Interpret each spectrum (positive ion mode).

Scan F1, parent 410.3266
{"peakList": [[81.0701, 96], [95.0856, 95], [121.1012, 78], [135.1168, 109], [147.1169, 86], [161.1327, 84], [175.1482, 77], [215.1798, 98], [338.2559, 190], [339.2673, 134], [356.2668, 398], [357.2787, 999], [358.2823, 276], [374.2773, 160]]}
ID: [M+NH4]+ of C24H40O4; probably Deoxycholic acid, CC(CCC(=O)O)C1CCC2C3CCC4CC(O)CCC4(C)C3CC(O)C12C or a near isomer. Class: Steroids and steroid derivatives. Eluted at 5.0 min.
Structure candidates for C24H40O4 [M+NH4]+, most likely first: Deoxycholic acid, CC(CCC(=O)O)C1CCC2C3CCC4CC(O)CCC4(C)C3CC(O)C12C, p=40%; Hyodeoxycholic acid, CC(CCC(=O)O)C1CCC2C3CC(O)C4CC(O)CCC4(C)C3CCC12C, p=8%; ChenoDeoxyCholic acid, CC(CCC(=O)O)C1CCC2C3C(O)CC4CC(O)CCC4(C)C3CCC12C, p=8%; CC(CCC(=O)O)C1CCC2C3CCC4CC(O)CCC4(C)C3C(O)CC12C, p=4%; 11beta,12beta-Dihydroxy-5beta-cholan-24-oic Acid, CC(CCC(=O)O)C1CCC2C3CCC4CCCCC4(C)C3C(O)C(O)C12C, p=4%; other, p=36%
Fragment ions: 357.2787 = C24H37O2+ (loss of 2 H2O + NH3); 339.2673 = C24H35O+ (loss of H9NO3); 215.1798 = C16H23+; 175.1482 = C13H19+; 161.1327 = C12H17+; 147.1169 = C11H15+; 135.1168 = C10H15+; 95.0856 = C7H11+; 81.0701 = C6H9+

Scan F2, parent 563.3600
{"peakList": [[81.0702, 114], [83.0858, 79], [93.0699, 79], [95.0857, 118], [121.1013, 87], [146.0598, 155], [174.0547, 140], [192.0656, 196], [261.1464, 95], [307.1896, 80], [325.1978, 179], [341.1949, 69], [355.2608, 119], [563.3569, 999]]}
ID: Fragments with one fitting formula: 95.0857 C7H11+, 93.0699 C7H9+, 83.0858 C6H11+, 81.0702 C6H9+. Eluted at 5.0 min.

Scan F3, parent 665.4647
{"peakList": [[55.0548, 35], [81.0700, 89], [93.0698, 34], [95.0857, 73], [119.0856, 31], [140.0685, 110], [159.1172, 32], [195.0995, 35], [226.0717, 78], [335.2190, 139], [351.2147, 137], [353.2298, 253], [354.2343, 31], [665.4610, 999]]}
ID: Fragments with one fitting formula: 159.1172 C12H15+, 119.0856 C9H11+, 95.0857 C7H11+, 93.0698 C7H9+, 81.0700 C6H9+, 55.0548 C4H7+. Eluted at 5.0 min.

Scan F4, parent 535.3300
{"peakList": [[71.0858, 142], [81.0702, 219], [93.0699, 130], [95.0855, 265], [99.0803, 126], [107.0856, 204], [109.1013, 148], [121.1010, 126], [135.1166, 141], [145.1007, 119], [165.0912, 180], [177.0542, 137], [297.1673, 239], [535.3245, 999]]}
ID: Fragments with one fitting formula: 145.1007 C11H13+, 135.1166 C10H15+, 109.1013 C8H13+, 107.0856 C8H11+, 95.0855 C7H11+, 93.0699 C7H9+, 81.0702 C6H9+, 71.0858 C5H11+. Eluted at 5.0 min.

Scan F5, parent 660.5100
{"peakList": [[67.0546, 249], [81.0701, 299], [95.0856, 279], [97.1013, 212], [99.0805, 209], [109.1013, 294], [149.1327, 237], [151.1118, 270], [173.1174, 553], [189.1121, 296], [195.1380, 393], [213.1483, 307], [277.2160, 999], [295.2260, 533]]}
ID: Fragments with one fitting formula: 149.1327 C11H17+, 109.1013 C8H13+, 97.1013 C7H13+, 95.0856 C7H11+, 81.0701 C6H9+, 67.0546 C5H7+. Formula candidates: C40H71NO4P+ 0.14. Eluted at 5.0 min.

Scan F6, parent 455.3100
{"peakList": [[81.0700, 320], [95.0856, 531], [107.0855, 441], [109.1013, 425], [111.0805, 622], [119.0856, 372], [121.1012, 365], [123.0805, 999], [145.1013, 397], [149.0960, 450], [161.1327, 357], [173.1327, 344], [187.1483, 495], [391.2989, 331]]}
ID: Formula candidates: C24H43N2O6+ 0.81; C22H48O7P+ 0.10. The first would be C24H42N2O6 as [M+H]+. Under C24H43N2O6+: assigned ions: 187.1483 C14H19+, 173.1327 C13H17+, 161.1327 C12H17+, 149.0960 C10H13O+, 145.1013 C11H13+, 123.0805 C8H11O+, 119.0856 C9H11+, 111.0805 C7H11O+, 109.1013 C8H13+, 107.0855 C8H11+, 95.0856 C7H11+, 81.0700 C6H9+. Eluted at 5.0 min.

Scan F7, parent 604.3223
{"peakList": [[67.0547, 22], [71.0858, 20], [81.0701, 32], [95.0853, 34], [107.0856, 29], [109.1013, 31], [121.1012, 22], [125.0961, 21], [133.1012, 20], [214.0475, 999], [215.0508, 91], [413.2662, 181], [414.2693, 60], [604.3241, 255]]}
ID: Ion C34H47NNaO7+, likely [M+Na]+ of C34H47NO7; structure open. This scan alone may not settle the call. Eluted at 5.0 min.
Structure candidates for C34H47NO7 [M+Na]+, most likely first: CC(CCC(=O)O)C1CCC2C3C(O)CC4CC(OC(=O)CC5C(=O)Nc6ccccc65)CCC4(C)C3CC(O)C12C (in silico), p=14%; other, p=86%
Fragment ions: 604.3241 = C34H47NNaO7+ precursor; 214.0475 = C10H9NNaO3+

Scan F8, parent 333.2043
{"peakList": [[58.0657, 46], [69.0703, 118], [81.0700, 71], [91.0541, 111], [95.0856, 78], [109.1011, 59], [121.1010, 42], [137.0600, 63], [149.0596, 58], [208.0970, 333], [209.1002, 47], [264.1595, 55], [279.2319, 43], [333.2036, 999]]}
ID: Best ion formula, uncertain: C18H30NaO4+. Eluted at 5.0 min.
Fragment ions: 333.2036 = C18H30NaO4+ precursor; 149.0596 = C9H9O2+; 137.0600 = C8H9O2+; 109.1011 = C8H13+; 95.0856 = C7H11+; 91.0541 = C7H7+; 81.0700 = C6H9+; 69.0703 = C5H9+

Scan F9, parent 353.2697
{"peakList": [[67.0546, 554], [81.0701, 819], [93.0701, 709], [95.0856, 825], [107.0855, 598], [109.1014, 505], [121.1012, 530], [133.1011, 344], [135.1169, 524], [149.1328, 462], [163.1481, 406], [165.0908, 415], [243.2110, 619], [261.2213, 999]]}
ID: Tentatively the lipid MG 18:3 (C21H36O4, [M+H]+). Eluted at 5.0 min.
Fragment ions: 261.2213 = C18H29O+ (loss of C3H8O3); 243.2110 = C18H27+; 165.0908 = C10H13O2+; 163.1481 = C12H19+; 149.1328 = C11H17+; 135.1169 = C10H15+; 133.1011 = C10H13+; 109.1014 = C8H13+; 107.0855 = C8H11+; 95.0856 = C7H11+; 93.0701 = C7H9+; 81.0701 = C6H9+; 67.0546 = C5H7+

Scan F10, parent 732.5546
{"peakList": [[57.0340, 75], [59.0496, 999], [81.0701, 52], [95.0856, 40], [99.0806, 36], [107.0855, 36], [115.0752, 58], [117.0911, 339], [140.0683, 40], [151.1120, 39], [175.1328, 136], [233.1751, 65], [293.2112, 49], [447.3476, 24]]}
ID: Formula candidates: C40H79NO8P+ 0.71. The first would be C40H78NO8P as [M+H]+. Under C40H79NO8P+: assigned ions: 293.2112 C18H29O3+, 233.1751 C12H25O4+, 175.1328 C9H19O3+, 117.0911 C6H13O2+, 115.0752 C6H11O2+, 81.0701 C6H9+, 59.0496 C3H7O+, 57.0340 C3H5O+. Eluted at 5.0 min.

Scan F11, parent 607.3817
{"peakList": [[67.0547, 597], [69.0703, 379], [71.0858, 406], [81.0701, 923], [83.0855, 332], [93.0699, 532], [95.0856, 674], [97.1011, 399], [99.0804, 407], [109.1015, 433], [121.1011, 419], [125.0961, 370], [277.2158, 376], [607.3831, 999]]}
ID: Fragments with one fitting formula: 109.1015 C8H13+, 97.1011 C7H13+, 95.0856 C7H11+, 93.0699 C7H9+, 83.0855 C6H11+, 81.0701 C6H9+, 71.0858 C5H11+, 69.0703 C5H9+, 67.0547 C5H7+. Eluted at 5.0 min.

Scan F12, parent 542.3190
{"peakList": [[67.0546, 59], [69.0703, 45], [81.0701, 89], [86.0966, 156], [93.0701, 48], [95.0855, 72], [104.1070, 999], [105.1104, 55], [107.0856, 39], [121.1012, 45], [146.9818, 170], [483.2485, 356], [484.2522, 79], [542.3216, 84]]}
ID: Ion C26H50NNaO7P+, likely [M+Na]+ of C26H50NO7P; structure open. Class: Glycerophospholipids. Eluted at 5.1 min.
Fragment ions: 542.3216 = C26H50NNaO7P+ precursor; 483.2485 = C23H41NaO7P+ (loss of C3H9N); 146.9818 = C2H5NaO4P+; 104.1070 = C5H14NO+; 95.0855 = C7H11+; 93.0701 = C7H9+; 86.0966 = C5H12N+; 81.0701 = C6H9+; 69.0703 = C5H9+; 67.0546 = C5H7+

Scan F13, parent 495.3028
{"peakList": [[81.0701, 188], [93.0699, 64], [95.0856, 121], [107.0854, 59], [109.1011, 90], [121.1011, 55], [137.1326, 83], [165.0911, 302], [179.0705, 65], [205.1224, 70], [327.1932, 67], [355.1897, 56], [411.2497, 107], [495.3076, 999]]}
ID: Fragments with one fitting formula: 137.1326 C10H17+, 109.1011 C8H13+, 107.0854 C8H11+, 95.0856 C7H11+, 93.0699 C7H9+, 81.0701 C6H9+. Eluted at 5.1 min.

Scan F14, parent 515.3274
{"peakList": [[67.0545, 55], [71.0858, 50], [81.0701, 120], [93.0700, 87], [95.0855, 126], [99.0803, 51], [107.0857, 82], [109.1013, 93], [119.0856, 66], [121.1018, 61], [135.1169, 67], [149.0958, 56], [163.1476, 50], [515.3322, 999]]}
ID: Fragments with one fitting formula: 163.1476 C12H19+, 135.1169 C10H15+, 119.0856 C9H11+, 109.1013 C8H13+, 107.0857 C8H11+, 95.0855 C7H11+, 93.0700 C7H9+, 81.0701 C6H9+, 71.0858 C5H11+, 67.0545 C5H7+. Formula candidates: C31H48O4P+ 0.20. Eluted at 5.1 min.

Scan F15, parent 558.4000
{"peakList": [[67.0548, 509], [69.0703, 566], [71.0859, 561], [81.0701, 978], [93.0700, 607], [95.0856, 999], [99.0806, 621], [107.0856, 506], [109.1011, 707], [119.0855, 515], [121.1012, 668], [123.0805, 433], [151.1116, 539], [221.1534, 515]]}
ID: Best ion formula, uncertain: C30H56NO8+. This ion alone may not settle the call. Eluted at 5.1 min.
Fragment ions: 221.1534 = C14H21O2+; 151.1116 = C10H15O+; 123.0805 = C8H11O+; 119.0855 = C9H11+; 109.1011 = C8H13+; 107.0856 = C8H11+; 99.0806 = C6H11O+; 95.0856 = C7H11+; 93.0700 = C7H9+; 81.0701 = C6H9+; 71.0859 = C5H11+; 69.0703 = C5H9+; 67.0548 = C5H7+

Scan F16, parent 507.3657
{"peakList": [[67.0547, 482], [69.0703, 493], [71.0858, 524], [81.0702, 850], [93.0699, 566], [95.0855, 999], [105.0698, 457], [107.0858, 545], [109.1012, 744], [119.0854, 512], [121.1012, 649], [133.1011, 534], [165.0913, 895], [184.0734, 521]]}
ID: Fragments with one fitting formula: 133.1011 C10H13+, 119.0854 C9H11+, 109.1012 C8H13+, 107.0858 C8H11+, 105.0698 C8H9+, 95.0855 C7H11+, 93.0699 C7H9+, 81.0702 C6H9+, 71.0858 C5H11+, 69.0703 C5H9+, 67.0547 C5H7+. Eluted at 5.1 min.

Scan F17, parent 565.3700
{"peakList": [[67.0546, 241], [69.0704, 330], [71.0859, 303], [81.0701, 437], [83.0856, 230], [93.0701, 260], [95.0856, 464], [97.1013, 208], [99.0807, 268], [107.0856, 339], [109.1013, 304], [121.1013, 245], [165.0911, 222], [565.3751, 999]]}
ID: Fragments with one fitting formula: 109.1013 C8H13+, 107.0856 C8H11+, 97.1013 C7H13+, 95.0856 C7H11+, 93.0701 C7H9+, 83.0856 C6H11+, 81.0701 C6H9+, 71.0859 C5H11+, 69.0704 C5H9+, 67.0546 C5H7+. Formula candidates: C27H53N2O10+ 0.25. Eluted at 5.1 min.

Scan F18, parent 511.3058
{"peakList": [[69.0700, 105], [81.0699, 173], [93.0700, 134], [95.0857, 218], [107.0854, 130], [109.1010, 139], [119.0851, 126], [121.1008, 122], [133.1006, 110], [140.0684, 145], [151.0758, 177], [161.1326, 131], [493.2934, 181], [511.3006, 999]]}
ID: Best ion formula, uncertain: C29H44NaO6+. This ion alone may not settle the call. Eluted at 5.1 min.
Fragment ions: 511.3006 = C29H44NaO6+ precursor; 493.2934 = C29H42NaO5+ (loss of H2O); 161.1326 = C12H17+; 151.0758 = C9H11O2+; 133.1006 = C10H13+; 119.0851 = C9H11+; 109.1010 = C8H13+; 107.0854 = C8H11+; 95.0857 = C7H11+; 93.0700 = C7H9+; 81.0699 = C6H9+; 69.0700 = C5H9+

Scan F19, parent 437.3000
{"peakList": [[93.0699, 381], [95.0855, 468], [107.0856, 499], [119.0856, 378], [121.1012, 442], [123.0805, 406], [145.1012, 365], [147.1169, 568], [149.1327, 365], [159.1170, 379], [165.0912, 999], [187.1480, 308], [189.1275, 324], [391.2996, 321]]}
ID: Formula candidates: C24H41N2O5+ 0.67; C22H46O6P+ 0.29. The first would be C24H40N2O5 as [M+H]+. Under C24H41N2O5+: main product ions: 189.1275 C13H17O+, 187.1480 C14H19+, 165.0912 C10H13O2+, 159.1170 C12H15+, 149.1327 C11H17+, 147.1169 C11H15+, 145.1012 C11H13+, 123.0805 C8H11O+, 119.0856 C9H11+, 107.0856 C8H11+, 95.0855 C7H11+, 93.0699 C7H9+. Eluted at 5.1 min.

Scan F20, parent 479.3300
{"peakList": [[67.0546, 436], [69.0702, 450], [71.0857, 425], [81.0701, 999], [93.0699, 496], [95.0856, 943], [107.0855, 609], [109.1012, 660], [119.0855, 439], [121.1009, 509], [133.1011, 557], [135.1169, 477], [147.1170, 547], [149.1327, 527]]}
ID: Fragments with one fitting formula: 149.1327 C11H17+, 147.1170 C11H15+, 135.1169 C10H15+, 133.1011 C10H13+, 119.0855 C9H11+, 109.1012 C8H13+, 107.0855 C8H11+, 95.0856 C7H11+, 93.0699 C7H9+, 81.0701 C6H9+, 71.0857 C5H11+, 69.0702 C5H9+, 67.0546 C5H7+. Formula candidates: C27H47N2O3S+ 0.31; C35H43O+ 0.27. Eluted at 5.1 min.

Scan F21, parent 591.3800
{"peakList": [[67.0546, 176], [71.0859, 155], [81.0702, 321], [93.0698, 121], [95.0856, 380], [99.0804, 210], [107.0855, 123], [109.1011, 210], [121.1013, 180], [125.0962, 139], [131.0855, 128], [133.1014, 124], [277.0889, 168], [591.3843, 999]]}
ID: Fragments with one fitting formula: 133.1014 C10H13+, 131.0855 C10H11+, 109.1011 C8H13+, 107.0855 C8H11+, 95.0856 C7H11+, 93.0698 C7H9+, 81.0702 C6H9+, 71.0859 C5H11+, 67.0546 C5H7+. Eluted at 5.1 min.

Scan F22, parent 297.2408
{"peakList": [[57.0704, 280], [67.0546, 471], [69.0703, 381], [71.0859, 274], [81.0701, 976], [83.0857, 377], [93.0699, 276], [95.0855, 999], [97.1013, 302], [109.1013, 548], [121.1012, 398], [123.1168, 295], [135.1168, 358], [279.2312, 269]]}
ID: Tentatively the lipid FA 18:1;O2 (C18H34O4, [M+H-H2O]+). Eluted at 5.1 min.
Fragment ions: 279.2312 = C18H31O2+ (loss of H2O); 135.1168 = C10H15+; 123.1168 = C9H15+; 109.1013 = C8H13+; 97.1013 = C7H13+; 95.0855 = C7H11+; 93.0699 = C7H9+; 83.0857 = C6H11+; 81.0701 = C6H9+; 71.0859 = C5H11+; 69.0703 = C5H9+; 67.0546 = C5H7+; 57.0704 = C4H9+

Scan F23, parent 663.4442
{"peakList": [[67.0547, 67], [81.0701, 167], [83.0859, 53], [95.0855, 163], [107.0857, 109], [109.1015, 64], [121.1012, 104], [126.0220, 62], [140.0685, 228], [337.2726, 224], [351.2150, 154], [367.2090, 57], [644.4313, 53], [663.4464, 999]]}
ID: Fragments with one fitting formula: 109.1015 C8H13+, 107.0857 C8H11+, 95.0855 C7H11+, 83.0859 C6H11+, 81.0701 C6H9+, 67.0547 C5H7+. Eluted at 5.1 min.

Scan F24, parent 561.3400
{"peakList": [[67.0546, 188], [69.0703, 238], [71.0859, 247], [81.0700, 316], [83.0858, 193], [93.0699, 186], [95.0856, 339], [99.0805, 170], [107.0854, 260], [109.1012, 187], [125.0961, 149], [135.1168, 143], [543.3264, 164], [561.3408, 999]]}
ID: Ion formula C32H49O8+; adduct and structure open. This scan alone may not settle the call. Eluted at 5.1 min.
Fragment ions: 561.3408 = C32H49O8+ precursor; 135.1168 = C10H15+; 125.0961 = C8H13O+; 109.1012 = C8H13+; 107.0854 = C8H11+; 99.0805 = C6H11O+; 95.0856 = C7H11+; 93.0699 = C7H9+; 83.0858 = C6H11+; 81.0700 = C6H9+; 71.0859 = C5H11+; 69.0703 = C5H9+; 67.0546 = C5H7+

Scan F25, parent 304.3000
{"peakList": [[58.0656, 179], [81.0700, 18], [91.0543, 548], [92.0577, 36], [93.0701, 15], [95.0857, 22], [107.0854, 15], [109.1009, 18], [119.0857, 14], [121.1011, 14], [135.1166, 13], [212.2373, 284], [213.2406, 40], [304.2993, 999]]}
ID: [M]+ of C21H38N; probably Benzododecinium, CCCCCCCCCCCC[N+](C)(C)Cc1ccccc1 or a near isomer. Class: Benzene and substituted derivatives. Eluted at 5.1 min.
Structure candidates for C21H38N [M]+, most likely first: Benzododecinium, CCCCCCCCCCCC[N+](C)(C)Cc1ccccc1, p=80%; other, p=20%
Fragment ions: 304.2993 = C21H38N+ precursor; 212.2373 = C14H30N+ (loss of C7H8); 95.0857 = C7H11+; 91.0543 = C7H7+; 58.0656 = C3H8N+

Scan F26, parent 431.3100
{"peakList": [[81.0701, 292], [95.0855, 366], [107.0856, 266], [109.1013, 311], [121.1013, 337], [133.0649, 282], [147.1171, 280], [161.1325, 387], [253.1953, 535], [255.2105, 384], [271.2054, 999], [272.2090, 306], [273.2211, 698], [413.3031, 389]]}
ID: Ion C22H43N2O6+, likely [M+H]+ of C22H42N2O6; structure open. This scan alone may not settle the call. Eluted at 5.1 min.
Structure candidates for C22H42N2O6 [M+H]+, most likely first: N-3-hydroxy-13-methyl-hexadecanoyl glycyl-serine, CC(C)CCCCCCCCCCCC(O)CC(=O)NCC(=O)NC(CO)C(=O)O, p=11%; CCCCCCCCCCCCCCC(O)CC(=O)NCC(=O)NC(CO)C(=O)O (in silico), p=3%; CCCC(C)CCCCCCCCCC(O)CC(=O)NCC(=O)NC(CO)C(=O)O, p=3%; other, p=83%
Fragment ions: 413.3031 = C22H41N2O5+ (loss of H2O); 273.2211 = C19H29O+; 271.2054 = C19H27O+; 255.2105 = C19H27+; 253.1953 = C19H25+; 161.1325 = C12H17+; 147.1171 = C11H15+; 133.0649 = C9H9O+; 109.1013 = C8H13+; 107.0856 = C8H11+; 95.0855 = C7H11+; 81.0701 = C6H9+

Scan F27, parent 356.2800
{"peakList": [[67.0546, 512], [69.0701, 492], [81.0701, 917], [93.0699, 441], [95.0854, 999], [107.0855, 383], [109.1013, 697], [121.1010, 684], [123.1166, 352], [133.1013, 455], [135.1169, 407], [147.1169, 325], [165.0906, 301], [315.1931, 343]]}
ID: Ion C20H38NO4+, likely [M+NH4]+ of C20H34O4; structure open. Eluted at 5.1 min.
Fragment ions: 165.0906 = C10H13O2+; 147.1169 = C11H15+; 135.1169 = C10H15+; 133.1013 = C10H13+; 123.1166 = C9H15+; 109.1013 = C8H13+; 107.0855 = C8H11+; 95.0854 = C7H11+; 93.0699 = C7H9+; 81.0701 = C6H9+; 69.0701 = C5H9+; 67.0546 = C5H7+

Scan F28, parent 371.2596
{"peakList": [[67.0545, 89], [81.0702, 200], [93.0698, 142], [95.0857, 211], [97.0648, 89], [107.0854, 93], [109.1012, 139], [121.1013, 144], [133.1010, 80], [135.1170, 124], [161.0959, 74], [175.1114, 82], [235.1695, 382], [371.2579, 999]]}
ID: [M+H]+ of C24H34O3, probably 3-oxochola-4,6-dien-24-oate, CC(CCC(=O)O)C1CCC2C3C=CC4=CC(=O)CCC4(C)C3CCC12C. Class: Steroids and steroid derivatives. Eluted at 5.2 min.
Structure candidates for C24H34O3 [M+H]+, most likely first: 3-oxochola-4,6-dien-24-oate, CC(CCC(=O)O)C1CCC2C3C=CC4=CC(=O)CCC4(C)C3CCC12C, p=86%; other, p=14%
Fragment ions: 371.2579 = C24H35O3+ precursor; 235.1695 = C15H23O2+; 175.1114 = C12H15O+; 161.0959 = C11H13O+; 135.1170 = C10H15+; 133.1010 = C10H13+; 109.1012 = C8H13+; 107.0854 = C8H11+; 97.0648 = C6H9O+; 95.0857 = C7H11+; 93.0698 = C7H9+; 81.0702 = C6H9+; 67.0545 = C5H7+

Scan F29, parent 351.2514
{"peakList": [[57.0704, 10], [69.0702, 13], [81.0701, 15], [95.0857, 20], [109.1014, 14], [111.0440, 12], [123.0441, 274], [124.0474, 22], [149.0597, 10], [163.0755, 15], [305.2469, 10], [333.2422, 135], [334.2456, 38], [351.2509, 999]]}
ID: Best ion formula, uncertain: C21H35O4+. This scan alone may not settle the call. Eluted at 5.2 min.
Fragment ions: 351.2509 = C21H35O4+ precursor; 333.2422 = C21H33O3+ (loss of H2O); 163.0755 = C10H11O2+; 123.0441 = C7H7O2+; 111.0440 = C6H7O2+; 109.1014 = C8H13+; 95.0857 = C7H11+; 81.0701 = C6H9+; 69.0702 = C5H9+

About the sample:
Sample origin: Mus musculus
MS platform: Q Exactive
Preparation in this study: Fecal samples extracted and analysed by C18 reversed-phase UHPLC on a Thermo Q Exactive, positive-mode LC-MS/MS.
This injection: material: feces; treatment: sleep disruption; latitude and longitude as deposited: 42.06 N, 87.67 W; strain: C57BL/6N; time: before sleep disruption; medium: regular chow diet; method: C18 RP UHPLC, Q Exactive, positive mode
Study: ONR MouseStudy
